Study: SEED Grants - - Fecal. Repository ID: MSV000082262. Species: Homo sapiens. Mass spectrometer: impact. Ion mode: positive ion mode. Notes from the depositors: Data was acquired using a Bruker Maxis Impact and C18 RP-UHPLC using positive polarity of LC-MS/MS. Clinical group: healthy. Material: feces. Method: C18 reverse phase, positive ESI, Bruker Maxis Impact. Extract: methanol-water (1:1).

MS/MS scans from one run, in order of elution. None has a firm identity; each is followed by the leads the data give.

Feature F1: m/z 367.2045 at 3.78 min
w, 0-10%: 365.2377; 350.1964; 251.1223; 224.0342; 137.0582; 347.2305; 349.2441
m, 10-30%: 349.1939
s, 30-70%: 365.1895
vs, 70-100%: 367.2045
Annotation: Mass differences fit H2O to 349.1939.

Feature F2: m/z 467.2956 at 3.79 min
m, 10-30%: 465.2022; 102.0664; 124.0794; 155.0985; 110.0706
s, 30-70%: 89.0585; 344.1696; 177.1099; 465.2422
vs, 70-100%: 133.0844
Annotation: By mass alone: 89.0585 C4H9O2+.

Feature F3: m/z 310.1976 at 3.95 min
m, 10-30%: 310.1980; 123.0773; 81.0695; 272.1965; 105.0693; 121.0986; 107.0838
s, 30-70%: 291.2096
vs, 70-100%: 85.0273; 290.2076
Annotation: Not annotated.

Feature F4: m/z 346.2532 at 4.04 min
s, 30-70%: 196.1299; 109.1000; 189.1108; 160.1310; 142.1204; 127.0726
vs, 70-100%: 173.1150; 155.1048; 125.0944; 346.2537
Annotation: No confident match or formula.

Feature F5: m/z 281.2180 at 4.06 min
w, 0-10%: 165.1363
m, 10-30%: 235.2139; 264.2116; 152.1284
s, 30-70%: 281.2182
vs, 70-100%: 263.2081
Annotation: Mass differences fit H2O to 263.2081, CH2O2 to 235.2139.

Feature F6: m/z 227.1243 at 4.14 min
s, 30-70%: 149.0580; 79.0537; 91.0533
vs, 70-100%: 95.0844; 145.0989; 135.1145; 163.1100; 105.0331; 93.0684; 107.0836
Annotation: Tentative composition C10H20NaO4+. This spectrum alone may not be enough to confirm it. Estimated probability 0.65.
Peak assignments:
79.0537 = C6H7+
163.1100 = C9H16NaO+ (CH2O2 + H2O lost)

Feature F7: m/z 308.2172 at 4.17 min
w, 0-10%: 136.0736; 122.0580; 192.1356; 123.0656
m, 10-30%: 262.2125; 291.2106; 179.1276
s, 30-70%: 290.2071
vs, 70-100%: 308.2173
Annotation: Mass differences fit H2O to 290.2071, CH2O2 to 262.2125.

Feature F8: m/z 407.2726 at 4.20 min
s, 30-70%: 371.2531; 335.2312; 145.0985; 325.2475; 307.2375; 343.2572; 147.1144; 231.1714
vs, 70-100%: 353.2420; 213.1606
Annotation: Mass differences fit 2 H2O to 371.2531, 3 H2O to 353.2420, CH2O2 + H2O to 343.2572. Tentative formulas, best first: C19H39N2O7+, score 0.11.

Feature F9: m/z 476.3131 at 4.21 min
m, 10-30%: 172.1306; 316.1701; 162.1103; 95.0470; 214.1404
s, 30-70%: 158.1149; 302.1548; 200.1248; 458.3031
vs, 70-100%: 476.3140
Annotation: Mass differences fit H2O to 458.3031.

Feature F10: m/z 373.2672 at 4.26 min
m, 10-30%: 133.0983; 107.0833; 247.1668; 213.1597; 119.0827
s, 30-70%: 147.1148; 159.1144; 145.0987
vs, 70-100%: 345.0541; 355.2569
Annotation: Mass differences fit H2O to 355.2569.

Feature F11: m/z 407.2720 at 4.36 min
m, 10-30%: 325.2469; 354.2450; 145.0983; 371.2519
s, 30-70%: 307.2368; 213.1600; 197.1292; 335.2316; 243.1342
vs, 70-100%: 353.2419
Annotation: Mass differences fit 2 H2O to 371.2519, 3 H2O to 353.2419.

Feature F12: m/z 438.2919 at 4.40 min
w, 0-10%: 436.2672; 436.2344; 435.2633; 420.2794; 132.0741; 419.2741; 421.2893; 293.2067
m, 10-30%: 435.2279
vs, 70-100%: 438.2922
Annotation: Mass differences fit H2O to 420.2794.

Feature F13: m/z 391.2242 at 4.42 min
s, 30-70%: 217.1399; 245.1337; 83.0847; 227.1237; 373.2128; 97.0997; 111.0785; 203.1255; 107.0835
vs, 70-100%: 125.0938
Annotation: Mass differences fit H2O to 373.2128. By mass alone: 97.0997 C7H13+, 83.0847 C6H11+.

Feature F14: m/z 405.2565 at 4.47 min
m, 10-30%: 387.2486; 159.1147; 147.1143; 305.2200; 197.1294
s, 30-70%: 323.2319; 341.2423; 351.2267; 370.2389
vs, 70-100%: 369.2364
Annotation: Mass differences fit 2 H2O to 369.2364, CH2O2 + H2O to 341.2423. Tentative formulas, best first: C19H37N2O7+, score 0.13.

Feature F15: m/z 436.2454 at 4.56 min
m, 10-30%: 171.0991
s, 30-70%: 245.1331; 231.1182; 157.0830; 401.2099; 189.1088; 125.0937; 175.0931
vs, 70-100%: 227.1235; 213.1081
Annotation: Mass differences fit H2O + NH3 to 401.2099.

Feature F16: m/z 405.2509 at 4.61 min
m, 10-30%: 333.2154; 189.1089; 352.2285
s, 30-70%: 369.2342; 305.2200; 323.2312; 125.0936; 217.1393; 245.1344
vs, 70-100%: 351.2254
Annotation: Tentative composition C20H37O8+. This scan alone may not settle the call. Much of the strong signal is not assigned to this ion.

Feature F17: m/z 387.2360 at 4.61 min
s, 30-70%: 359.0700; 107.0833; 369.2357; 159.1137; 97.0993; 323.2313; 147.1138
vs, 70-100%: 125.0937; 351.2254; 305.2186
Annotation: By mass alone: 97.0993 C7H13+.

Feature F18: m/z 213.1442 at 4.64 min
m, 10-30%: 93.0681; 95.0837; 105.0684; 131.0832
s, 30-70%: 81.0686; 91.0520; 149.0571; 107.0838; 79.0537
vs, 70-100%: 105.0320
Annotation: No confident match or formula.

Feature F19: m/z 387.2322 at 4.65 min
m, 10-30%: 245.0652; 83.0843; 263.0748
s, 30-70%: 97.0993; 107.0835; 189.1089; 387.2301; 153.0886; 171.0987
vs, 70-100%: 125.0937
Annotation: By mass alone: 97.0993 C7H13+, 83.0843 C6H11+.

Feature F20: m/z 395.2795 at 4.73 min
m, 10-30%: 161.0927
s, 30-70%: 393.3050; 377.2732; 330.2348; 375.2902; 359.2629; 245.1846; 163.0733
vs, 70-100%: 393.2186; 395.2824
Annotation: Tentative composition C23H39O5+. Much of the strong signal is not assigned to this ion.

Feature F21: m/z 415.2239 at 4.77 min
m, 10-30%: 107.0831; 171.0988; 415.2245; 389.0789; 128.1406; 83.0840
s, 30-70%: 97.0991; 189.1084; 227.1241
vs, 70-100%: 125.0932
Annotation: By mass alone: 97.0991 C7H13+, 83.0840 C6H11+.

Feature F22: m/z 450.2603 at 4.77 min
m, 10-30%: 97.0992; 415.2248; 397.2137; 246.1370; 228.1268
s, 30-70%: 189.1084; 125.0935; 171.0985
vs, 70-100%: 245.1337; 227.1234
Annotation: Mass differences fit H2O + NH3 to 415.2248. By mass alone: 97.0992 C7H13+.

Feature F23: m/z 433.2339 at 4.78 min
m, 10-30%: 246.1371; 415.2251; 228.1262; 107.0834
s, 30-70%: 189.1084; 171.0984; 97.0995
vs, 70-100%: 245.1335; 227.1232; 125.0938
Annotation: Tentative composition C23H38KO5+. This ion alone may not settle the call. Much of the strong signal is not assigned to this ion.

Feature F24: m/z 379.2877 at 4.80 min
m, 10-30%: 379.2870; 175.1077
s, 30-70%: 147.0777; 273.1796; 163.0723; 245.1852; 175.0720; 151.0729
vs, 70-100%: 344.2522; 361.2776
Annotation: Mass differences fit H2O to 361.2776, H2O + NH3 to 344.2522.

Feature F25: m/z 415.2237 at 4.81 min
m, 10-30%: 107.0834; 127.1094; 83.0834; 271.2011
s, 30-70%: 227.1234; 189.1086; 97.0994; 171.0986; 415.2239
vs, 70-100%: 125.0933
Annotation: By mass alone: 97.0994 C7H13+.

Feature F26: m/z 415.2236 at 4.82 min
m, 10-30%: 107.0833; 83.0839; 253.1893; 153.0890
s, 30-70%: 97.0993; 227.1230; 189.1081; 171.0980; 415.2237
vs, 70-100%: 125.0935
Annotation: By mass alone: 97.0993 C7H13+, 83.0839 C6H11+.

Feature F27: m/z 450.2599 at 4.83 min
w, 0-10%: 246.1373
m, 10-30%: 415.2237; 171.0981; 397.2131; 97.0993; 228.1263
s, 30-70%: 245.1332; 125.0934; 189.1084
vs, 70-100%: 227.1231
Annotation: Mass differences fit H2O + NH3 to 415.2237. By mass alone: 97.0993 C7H13+.

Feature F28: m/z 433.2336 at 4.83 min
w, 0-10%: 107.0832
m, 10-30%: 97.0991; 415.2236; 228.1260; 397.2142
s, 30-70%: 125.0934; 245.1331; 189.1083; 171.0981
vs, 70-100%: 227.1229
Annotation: Mass differences fit H2O to 415.2236, 2 H2O to 397.2142. By mass alone: 97.0991 C7H13+.

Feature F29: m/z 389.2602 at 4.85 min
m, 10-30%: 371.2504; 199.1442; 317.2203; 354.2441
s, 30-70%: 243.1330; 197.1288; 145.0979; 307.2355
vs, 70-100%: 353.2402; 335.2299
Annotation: Mass differences fit H2O to 371.2504, 2 H2O to 353.2402, 3 H2O to 335.2299.

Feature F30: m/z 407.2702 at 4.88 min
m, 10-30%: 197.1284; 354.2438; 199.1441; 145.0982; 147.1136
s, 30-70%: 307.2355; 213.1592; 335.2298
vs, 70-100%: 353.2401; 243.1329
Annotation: Mass differences fit 3 H2O to 353.2401.
